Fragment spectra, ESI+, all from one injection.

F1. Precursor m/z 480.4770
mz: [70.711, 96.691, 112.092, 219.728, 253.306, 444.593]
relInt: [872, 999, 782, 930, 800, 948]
The ion is C31H62NO2+. This scan alone may not settle the call. Much of the strong signal is not assigned to this ion. The spectrum may be mixed. tR 512 s. CE 30.

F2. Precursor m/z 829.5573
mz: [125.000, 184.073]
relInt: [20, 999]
Best ion formula, uncertain: C48H79NO8P+. The selected precursor is its M+1 isotope peak. The spectrum may be mixed. tR 512 s. CE 30.

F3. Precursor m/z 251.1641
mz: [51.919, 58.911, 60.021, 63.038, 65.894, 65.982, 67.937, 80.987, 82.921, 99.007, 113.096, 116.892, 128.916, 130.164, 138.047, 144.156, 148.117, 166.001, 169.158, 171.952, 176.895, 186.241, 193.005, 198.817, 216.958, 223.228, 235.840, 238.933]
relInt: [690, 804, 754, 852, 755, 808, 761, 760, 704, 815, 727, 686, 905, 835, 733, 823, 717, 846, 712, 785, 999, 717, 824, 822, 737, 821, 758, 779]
Best ion formula, uncertain: C15H23O3+. This scan alone may not settle the call. Much of the strong signal is not assigned to this ion. tR 512 s. CE 30.

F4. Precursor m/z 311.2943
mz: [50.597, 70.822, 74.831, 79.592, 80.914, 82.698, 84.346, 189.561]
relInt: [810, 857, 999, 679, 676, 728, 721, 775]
Best ion formula, uncertain: C20H39O2+. May be an in-source fragment. Much of the strong signal is not assigned to this ion. The spectrum may be mixed. tR 512 s. CE 30.

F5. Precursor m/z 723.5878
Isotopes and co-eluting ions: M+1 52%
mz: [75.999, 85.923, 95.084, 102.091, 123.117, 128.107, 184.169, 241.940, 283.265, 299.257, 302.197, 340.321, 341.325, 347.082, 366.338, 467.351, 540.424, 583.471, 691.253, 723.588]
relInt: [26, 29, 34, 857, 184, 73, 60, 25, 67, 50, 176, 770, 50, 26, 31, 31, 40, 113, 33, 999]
label: [null, null, null, "C5H12NO+", "C9H15+", "C7H14NO+", "C11H22NO+", null, null, "C18H35O3+", "C15H28NO5+", "C21H42NO2+", null, null, null, null, "C31H58NO6+", null, null, "C42H79N2O7+ (precursor)"]
Likely formula C42H78N2O7 ([M+H]+, ion C42H79N2O7+). tR 512 s. CE 30.
Candidates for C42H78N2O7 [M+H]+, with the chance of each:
  CCCCCCCCCCCCCCCC(=O)OCCN1C(C)(C)CC(OC(=O)CCC(=O)OC2CC(C)(C)N(CCO)C(C)(C)C2)CC1(C)C (in silico) 19%
  none of these 81%

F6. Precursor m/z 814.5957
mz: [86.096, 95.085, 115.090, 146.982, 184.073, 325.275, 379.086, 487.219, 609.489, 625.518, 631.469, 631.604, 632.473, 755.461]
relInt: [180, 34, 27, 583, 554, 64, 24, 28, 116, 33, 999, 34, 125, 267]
label: ["C5H12N+", null, null, null, "C5H15NO4P+", null, null, null, "C36H68NO4P+•", null, "C35H68O7P+", null, null, null]
Best ion formula, uncertain: C45H85NO9P+. The spectrum may be mixed. tR 513 s. CE 30.

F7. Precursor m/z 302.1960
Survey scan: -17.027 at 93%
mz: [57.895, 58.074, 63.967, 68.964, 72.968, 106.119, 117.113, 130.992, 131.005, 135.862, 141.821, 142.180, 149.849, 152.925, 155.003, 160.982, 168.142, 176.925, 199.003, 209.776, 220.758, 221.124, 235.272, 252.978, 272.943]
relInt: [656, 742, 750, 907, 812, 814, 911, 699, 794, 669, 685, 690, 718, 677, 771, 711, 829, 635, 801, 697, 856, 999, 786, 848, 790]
Best ion formula, uncertain: C15H28NO5+. Much of the strong signal is not assigned to this ion. tR 513 s. CE 30.

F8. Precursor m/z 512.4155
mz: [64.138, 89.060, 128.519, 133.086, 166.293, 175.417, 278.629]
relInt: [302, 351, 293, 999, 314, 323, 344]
The ion is C26H58NO8+. This scan alone may not settle the call. Much of the strong signal is not assigned to this ion. tR 513 s. CE 30.

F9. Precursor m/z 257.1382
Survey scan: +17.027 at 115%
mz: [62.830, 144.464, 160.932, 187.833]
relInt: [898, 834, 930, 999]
Best ion formula, uncertain: C13H21O5+. This ion alone may not settle the call. Much of the strong signal is not assigned to this ion. tR 513 s. CE 30.

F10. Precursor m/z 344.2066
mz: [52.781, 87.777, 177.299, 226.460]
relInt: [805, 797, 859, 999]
Best ion formula, uncertain: C17H30NO6+. This ion alone may not settle the call. Much of the strong signal is not assigned to this ion. The spectrum may be mixed. tR 513 s. CE 30.

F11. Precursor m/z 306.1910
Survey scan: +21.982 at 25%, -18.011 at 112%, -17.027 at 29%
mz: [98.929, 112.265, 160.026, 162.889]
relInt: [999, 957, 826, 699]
Best ion formula, uncertain: C14H28NO6+. This scan alone may not settle the call. Much of the strong signal is not assigned to this ion. tR 513 s. CE 30.

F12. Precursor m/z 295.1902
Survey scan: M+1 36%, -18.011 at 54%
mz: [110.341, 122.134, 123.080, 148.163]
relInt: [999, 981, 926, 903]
Best ion formula, uncertain: C17H27O4+. This scan alone may not settle the call. Much of the strong signal is not assigned to this ion. tR 513 s. CE 30.

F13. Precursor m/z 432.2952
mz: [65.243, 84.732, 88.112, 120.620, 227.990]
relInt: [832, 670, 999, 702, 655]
Best ion formula, uncertain: C22H42NO7+. This scan alone may not settle the call. Much of the strong signal is not assigned to this ion. The spectrum may be mixed. tR 513 s. CE 30.

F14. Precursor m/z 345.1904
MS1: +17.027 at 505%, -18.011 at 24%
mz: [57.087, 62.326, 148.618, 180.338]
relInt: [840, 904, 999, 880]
Best ion formula, uncertain: C17H29O7+. This ion alone may not settle the call. Much of the strong signal is not assigned to this ion. tR 513 s. CE 30.

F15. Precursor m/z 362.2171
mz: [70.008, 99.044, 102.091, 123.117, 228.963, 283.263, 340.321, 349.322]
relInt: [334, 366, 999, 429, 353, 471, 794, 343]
Best ion formula, uncertain: C17H32NO7+. This scan alone may not settle the call. The spectrum may be mixed. tR 514 s. CE 30.

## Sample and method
Organism or sample type: Caenorhabditis elegans
MS platform: Thermo Orbitrap ID-X Tribrid
Study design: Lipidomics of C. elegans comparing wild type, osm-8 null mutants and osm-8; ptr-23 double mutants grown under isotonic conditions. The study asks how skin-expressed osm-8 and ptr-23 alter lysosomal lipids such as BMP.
Run details: time: day 1 adult; material: whole worms (day 1 adults); method: positive mode lipidomics, C18; genotype: osm-8(dr170) ptr-23(dr180) double mutant; medium: NGM plates with OP50, 51 mM NaCl
Title: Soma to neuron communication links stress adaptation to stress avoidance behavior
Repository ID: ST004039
